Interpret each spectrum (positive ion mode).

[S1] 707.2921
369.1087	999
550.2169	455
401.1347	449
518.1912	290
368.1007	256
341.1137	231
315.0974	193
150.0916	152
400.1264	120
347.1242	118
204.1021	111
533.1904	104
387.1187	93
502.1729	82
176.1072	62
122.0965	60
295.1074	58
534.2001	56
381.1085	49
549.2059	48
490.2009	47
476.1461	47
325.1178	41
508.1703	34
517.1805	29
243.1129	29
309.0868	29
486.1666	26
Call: Low-mass fragments fit 150.0916 C9H12NO+, 122.0965 C8H12N+. Eluted at 3.6 min.

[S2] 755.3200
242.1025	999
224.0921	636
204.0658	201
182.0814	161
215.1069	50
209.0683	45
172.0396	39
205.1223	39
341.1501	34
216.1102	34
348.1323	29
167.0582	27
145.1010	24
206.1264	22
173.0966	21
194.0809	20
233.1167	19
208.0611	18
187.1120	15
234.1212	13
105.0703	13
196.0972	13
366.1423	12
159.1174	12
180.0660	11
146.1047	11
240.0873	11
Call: Candidate ion formulas, none certain: C30H51N4O18+ 0.15. Eluted at 3.6 min.

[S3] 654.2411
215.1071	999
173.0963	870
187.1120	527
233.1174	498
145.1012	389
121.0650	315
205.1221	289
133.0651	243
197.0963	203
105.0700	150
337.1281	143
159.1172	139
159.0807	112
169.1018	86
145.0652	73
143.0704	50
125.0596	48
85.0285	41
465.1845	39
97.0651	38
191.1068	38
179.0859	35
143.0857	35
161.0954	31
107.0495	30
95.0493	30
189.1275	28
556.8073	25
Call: Candidate ion formulas, none certain: C30H40NO15+ 0.57. If right, neutral C30H36O15, [M+NH4]+. Assuming C30H40NO15+: peaks explained: 337.1281 C17H21O7+, 233.1174 C14H17O3+, 215.1071 C14H15O2+, 205.1221 C13H17O2+, 197.0963 C14H13O+, 187.1120 C13H15O+, 173.0963 C12H13O+, 169.1018 C13H13+, 159.1172 C12H15+, 159.0807 C11H11O+, 145.1012 C11H13+, 145.0652 C10H9O+, 143.0704 C7H11O3+, 133.0651 C9H9O+, 125.0596 C7H9O2+, 121.0650 C8H9O+, 105.0700 C8H9+, 85.0285 C4H5O2+. Eluted at 3.6 min.

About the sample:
Sample origin: Cucumis melo
Acquired on: Q Exactive
Sample metadata: treatment: Pseudomonas 3610; material: leaf 6
Project: bacterized plants
Keywords: Bacterized plants
